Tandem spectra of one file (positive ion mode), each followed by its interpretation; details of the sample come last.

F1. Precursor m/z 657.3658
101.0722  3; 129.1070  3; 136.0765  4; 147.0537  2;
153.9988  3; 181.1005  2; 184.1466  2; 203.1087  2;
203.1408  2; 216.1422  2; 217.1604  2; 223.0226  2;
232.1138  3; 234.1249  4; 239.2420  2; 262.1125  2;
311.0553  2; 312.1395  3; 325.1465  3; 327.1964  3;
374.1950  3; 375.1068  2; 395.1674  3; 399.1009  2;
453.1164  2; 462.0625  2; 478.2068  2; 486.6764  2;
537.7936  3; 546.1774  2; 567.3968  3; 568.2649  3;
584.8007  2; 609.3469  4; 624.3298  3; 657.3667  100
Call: Ion formula C28H58NaO15+; adduct and structure open. Another ion of the same compound would help confirm this. tR 4.2 min.

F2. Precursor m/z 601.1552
46.9365  5; 78.0745  5; 96.9622  7; 98.0614  5;
101.0731  5; 103.0965  5; 106.0280  81 <C6H4NO+>; 107.0323  11;
107.1129  5; 109.0259  6; 120.0808  6 <C8H10N+>; 123.8641  5;
123.9106  5; 124.0396  100 <C6H6NO2+>; 125.0402  14; 129.1032  9;
159.0931  6; 186.0179  5; 201.1244  11 <C12H15N3+•>; 211.1085  8;
229.0615  9; 229.1537  8; 232.0593  9 <C12H10NO4+>; 300.2274  5;
344.1033  5; 355.0922  27 <C18H15N2O6+>; 356.0937  20; 356.6978  6;
362.1886  7 <C27H24N+>; 409.6653  5; 478.1245  87; 479.1248  42 <C28H19N2O6+>;
480.1290  5; 496.1400  7 <C29H22NO7+>; 500.2277  6; 601.1519  44 <C30H25N4O10+ (precursor)>
Call: Likely Nicofuranose, O=C(OCC1OC(O)(COC(=O)c2cccnc2)C(OC(=O)c2cccnc2)C1OC(=O)c1cccnc1)c1cccnc1 or a close isomer (C30H24N4O10, [M+H]+). Likely class: Carboxylic acids and derivatives. (p = 0.71). tR 4.3 min.
Possible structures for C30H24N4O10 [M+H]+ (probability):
  Nicofuranose, O=C(OCC1OC(O)(COC(=O)c2cccnc2)C(OC(=O)c2cccnc2)C1OC(=O)c1cccnc1)c1cccnc1 36%
  O=C(OC1C(O)C(O)C(OC(=O)c2cccnc2)C(OC(=O)c2cccnc2)C1OC(=O)c1cccnc1)c1cccnc1 8%
  O=C(OCC1OC(OC(=O)c2cccnc2)C(OC(=O)c2cccnc2)C(OC(=O)c2cccnc2)C1O)c1cccnc1 (in silico) 3%
  O=C(OCC1OC(OC(=O)c2cccnc2)C(O)C(OC(=O)c2cccnc2)C1OC(=O)c1cccnc1)c1cccnc1 (in silico) 3%
  other 50%

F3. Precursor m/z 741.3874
106.0315  4; 125.0283  5; 128.0715  5; 141.1035  4;
150.0871  5 <C4H12N3O3+>; 159.0920  6 <C10H11N2+>; 201.1193  6; 215.1352  4;
232.1018  4; 243.1316  4; 258.0415  4; 260.1387  6 <C14H18N3O2+>;
272.1640  4 <C17H22NO2+>; 277.1538  5 <C15H21N2O3+>; 282.1507  4 <C7H20N7O5+>; 283.1532  5;
291.0918  5; 316.1501  6; 328.0707  4 <C19H10N3O3+>; 355.0854  4;
379.1600  4; 386.0340  4; 428.1797  5 <C22H26N3O6+>; 438.1078  4;
465.2384  4; 483.1663  4 <C26H27O9+>; 575.2026  5; 579.1234  4;
582.0018  5; 582.2559  4; 591.3177  4; 597.1808  4;
622.1812  4; 634.3027  4 <C28H42N8O9+•>; 717.7607  4; 741.3871  100 <C36H53N8O9+ (precursor)>
Call: [M+H]+ of C36H52N8O9; a weak lead is CCC(C)C(NC(=O)C1CCCN1C(=O)CNC(=O)C1CCCN1C(=O)C(N)Cc1ccccc1)C(=O)N1CCCC1C(=O)NC(CC(N)=O)C(=O)O or something close to it. A better scan would help confirm this. (p = 0.57). tR 4.3 min.
Possible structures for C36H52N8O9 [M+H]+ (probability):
  CCC(C)C(NC(=O)C1CCCN1C(=O)CNC(=O)C1CCCN1C(=O)C(N)Cc1ccccc1)C(=O)N1CCCC1C(=O)NC(CC(N)=O)C(=O)O 57%
  other 43%

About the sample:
Listed for the study as a whole: Homo sapiens, Rattus norvegicus
MS platform: maXis
Preparation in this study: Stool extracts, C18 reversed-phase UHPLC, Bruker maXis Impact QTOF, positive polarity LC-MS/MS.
Material: stool
Method: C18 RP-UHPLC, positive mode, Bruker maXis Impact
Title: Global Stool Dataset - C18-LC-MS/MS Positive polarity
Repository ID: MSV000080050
